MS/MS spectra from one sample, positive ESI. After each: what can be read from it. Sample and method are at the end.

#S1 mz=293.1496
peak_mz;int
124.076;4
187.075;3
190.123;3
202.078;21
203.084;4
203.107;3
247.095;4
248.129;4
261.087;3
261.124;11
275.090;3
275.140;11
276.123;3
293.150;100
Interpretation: Tentative composition C15H21N2O4+. Retention 3.2 min.

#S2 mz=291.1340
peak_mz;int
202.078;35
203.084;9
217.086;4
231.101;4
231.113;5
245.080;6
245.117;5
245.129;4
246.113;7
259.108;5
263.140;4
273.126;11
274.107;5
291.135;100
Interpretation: Composition C15H19N2O4+; not identified further. This scan alone may not settle the call. Retention 3.2 min.

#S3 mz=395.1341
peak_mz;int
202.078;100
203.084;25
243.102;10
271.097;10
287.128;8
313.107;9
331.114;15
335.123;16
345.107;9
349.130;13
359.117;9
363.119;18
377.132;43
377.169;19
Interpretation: Ion C19H23O9+, likely [M+H]+ of C19H22O9; structure open. Retention 3.1 min.

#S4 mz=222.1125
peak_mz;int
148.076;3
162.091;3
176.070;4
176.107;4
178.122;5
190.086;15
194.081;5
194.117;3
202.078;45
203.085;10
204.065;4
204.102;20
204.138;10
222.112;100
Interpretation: Composition C12H16NO3+; not identified further. Retention 3.1 min.

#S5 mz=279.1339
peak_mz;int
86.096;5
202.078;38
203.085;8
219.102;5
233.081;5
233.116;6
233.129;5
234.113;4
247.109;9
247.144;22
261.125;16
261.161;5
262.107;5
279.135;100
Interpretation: Tentative composition C14H19N2O4+. This scan alone may not settle the call. Retention 3.2 min.

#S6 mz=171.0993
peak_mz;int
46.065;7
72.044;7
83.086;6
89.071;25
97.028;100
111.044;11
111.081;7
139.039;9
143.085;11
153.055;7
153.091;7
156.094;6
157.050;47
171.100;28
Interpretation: Fragments with one fitting formula: 111.044 C6H7O2+, 97.028 C5H5O2+, 46.065 C2H8N+. Retention 3.2 min.

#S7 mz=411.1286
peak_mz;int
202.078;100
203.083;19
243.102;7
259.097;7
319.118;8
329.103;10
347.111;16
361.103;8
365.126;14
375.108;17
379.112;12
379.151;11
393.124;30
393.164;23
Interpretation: Tentative composition C19H23O10+. This scan alone may not settle the call. Retention 3.1 min.

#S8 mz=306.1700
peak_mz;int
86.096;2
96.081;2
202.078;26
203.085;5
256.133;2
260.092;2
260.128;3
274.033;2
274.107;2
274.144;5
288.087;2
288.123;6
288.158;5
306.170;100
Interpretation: Ion C17H24NO4+, likely [M+H]+ of C17H23NO4; structure open. Retention 3.2 min.
Peak assignments: m/z 86.096 C5H12N+ | m/z 96.081 C6H10N+ | m/z 256.133 C16H18NO2+ (CH6O2 lost) | m/z 260.128 C15H18NO3+ (C2H6O lost) | m/z 274.144 C16H20NO3+ (CH4O lost) | m/z 306.170 precursor

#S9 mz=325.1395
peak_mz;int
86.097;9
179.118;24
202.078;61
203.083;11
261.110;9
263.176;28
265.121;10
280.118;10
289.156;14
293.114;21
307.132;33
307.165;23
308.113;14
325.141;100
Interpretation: Composition C15H21N2O6+; not identified further. This scan alone may not settle the call. Retention 3.2 min.

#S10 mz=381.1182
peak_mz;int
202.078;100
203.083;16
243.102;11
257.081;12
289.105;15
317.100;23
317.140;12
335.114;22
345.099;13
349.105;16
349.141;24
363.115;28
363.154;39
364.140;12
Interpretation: No annotation. Retention 3.2 min.

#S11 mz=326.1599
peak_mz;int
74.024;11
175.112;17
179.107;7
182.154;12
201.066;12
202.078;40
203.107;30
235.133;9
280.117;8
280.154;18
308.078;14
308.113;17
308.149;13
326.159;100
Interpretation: Ion C16H24NO6+, likely [M+H]+ of C16H23NO6; structure open. Retention 3.2 min.
Peak assignments: m/z 74.024 C2H4NO2+ | m/z 175.112 C12H15O+ | m/z 179.107 C11H15O2+ | m/z 182.154 C11H20NO+ | m/z 203.107 C13H15O2+ | m/z 235.133 C14H19O3+ (C2H5NO3 lost) | m/z 280.117 C14H18NO5+ (C2H6O lost) | m/z 280.154 C15H22NO4+ (CH2O2 lost) | m/z 308.149 C16H22NO5+ (H2O lost) | m/z 326.159 precursor

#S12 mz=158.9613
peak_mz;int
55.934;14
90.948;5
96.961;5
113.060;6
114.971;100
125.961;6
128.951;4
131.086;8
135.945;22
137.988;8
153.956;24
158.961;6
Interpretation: Likely inorganic or metal-containing ion. Retention 3.2 min.

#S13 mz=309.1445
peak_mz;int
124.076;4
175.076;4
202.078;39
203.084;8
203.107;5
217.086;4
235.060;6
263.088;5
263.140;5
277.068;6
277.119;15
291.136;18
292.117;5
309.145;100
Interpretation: Composition C15H21N2O5+; not identified further. This scan alone may not settle the call. Retention 3.1 min.

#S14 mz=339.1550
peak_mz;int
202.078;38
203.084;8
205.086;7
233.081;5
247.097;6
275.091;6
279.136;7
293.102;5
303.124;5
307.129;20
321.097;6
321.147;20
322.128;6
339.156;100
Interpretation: Tentative composition C16H23N2O6+. This scan alone may not settle the call. Retention 3.2 min.

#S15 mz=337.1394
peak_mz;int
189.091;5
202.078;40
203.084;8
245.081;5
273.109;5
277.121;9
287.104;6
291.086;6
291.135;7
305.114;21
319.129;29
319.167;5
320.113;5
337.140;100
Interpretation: Tentative composition C16H21N2O6+. Retention 3.2 min.
Peak assignments: m/z 189.091 C12H13O2+ | m/z 245.081 C14H13O4+ (C2H8N2O2 lost) | m/z 291.086 C15H15O6+ (CH6N2 lost) | m/z 291.135 C15H19N2O4+ (CH2O2 lost) | m/z 305.114 C15H17N2O5+ (CH4O lost) | m/z 319.129 C16H19N2O5+ (H2O lost) | m/z 320.113 C16H18NO6+ (NH3 lost) | m/z 337.140 precursor

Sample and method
Listed for the study as a whole: Synechococcus, environmental samples
Mass spectrometer: Orbitrap Exploris 480
Study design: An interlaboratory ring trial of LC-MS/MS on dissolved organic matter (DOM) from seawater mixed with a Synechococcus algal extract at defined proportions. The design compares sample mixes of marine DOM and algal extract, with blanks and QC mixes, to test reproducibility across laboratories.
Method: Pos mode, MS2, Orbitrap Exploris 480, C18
Material: DOM extract with low algal extract (5 ug)
Title: DOM Interlab Ring Trial LCMS - Lab 26
Keywords: LCMS, DOM, Algal, Interlab
